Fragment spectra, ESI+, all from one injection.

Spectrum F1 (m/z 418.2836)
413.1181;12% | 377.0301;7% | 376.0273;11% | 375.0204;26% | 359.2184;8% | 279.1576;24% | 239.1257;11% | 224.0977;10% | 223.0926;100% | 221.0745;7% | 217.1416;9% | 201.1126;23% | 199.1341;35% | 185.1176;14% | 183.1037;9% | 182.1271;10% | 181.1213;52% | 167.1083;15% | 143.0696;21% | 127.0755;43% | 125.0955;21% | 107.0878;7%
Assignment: The ion is C21H40NO7+. RT 8.4 min.

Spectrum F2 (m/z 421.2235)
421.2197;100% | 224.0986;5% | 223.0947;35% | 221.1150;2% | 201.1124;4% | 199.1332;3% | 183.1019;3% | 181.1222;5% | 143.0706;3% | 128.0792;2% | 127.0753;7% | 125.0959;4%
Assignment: [M+Na]+ of C21H34O7; a weak lead is CCC(CC1CCC(C(C)C(=O)O)O1)OC(=O)C(C)C1CCC(CC(C)=O)O1 or something close to it. Estimated probability 0.60. RT 8.4 min.
Peak formulas, by exact mass: 421.2197 C21H34NaO7+ precursor | 223.0947 C10H16NaO4+ | 221.1150 C11H18NaO3+ | 201.1124 C10H17O4+ | 199.1332 C11H19O3+ | 183.1019 C10H15O3+ | 181.1222 C11H17O2+ | 143.0706 C7H11O3+ | 127.0753 C7H11O2+ | 125.0959 C8H13O+
Structure candidates for C21H34O7 [M+Na]+, most likely first: CCC(CC1CCC(C(C)C(=O)O)O1)OC(=O)C(C)C1CCC(CC(C)=O)O1, p=0.30 | none of these, p=0.70

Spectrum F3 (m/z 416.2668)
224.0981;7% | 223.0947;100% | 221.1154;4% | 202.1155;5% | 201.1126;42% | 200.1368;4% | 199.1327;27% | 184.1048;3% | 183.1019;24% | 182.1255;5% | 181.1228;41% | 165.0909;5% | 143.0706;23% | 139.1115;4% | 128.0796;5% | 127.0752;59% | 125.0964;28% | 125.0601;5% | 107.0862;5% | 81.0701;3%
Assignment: [M+NH4]+ of C21H34O7, probably CCC(CC1CCC(C(C)C(=O)O)O1)OC(=O)C(C)C1CCC(CC(C)=O)O1. Class: Carboxylic acids and derivatives. Estimated probability 0.84. RT 8.4 min.
Peak formulas, by exact mass: 201.1126 C10H17O4+ | 199.1327 C11H19O3+ | 183.1019 C10H15O3+ | 181.1228 C11H17O2+ | 165.0909 C10H13O2+ | 143.0706 C7H11O3+ | 139.1115 C9H15O+ | 127.0752 C7H11O2+ | 125.0964 C8H13O+ | 125.0601 C7H9O2+ | 107.0862 C8H11+
Structure candidates for C21H34O7 [M+NH4]+, most likely first: CCC(CC1CCC(C(C)C(=O)O)O1)OC(=O)C(C)C1CCC(CC(C)=O)O1, p=0.84 | none of these, p=0.16

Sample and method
Acquired on: Maxis II HD Bruker q-TOF
Run details: method: filtering window 10 Da; material: NIH natural products library plate 15
Title: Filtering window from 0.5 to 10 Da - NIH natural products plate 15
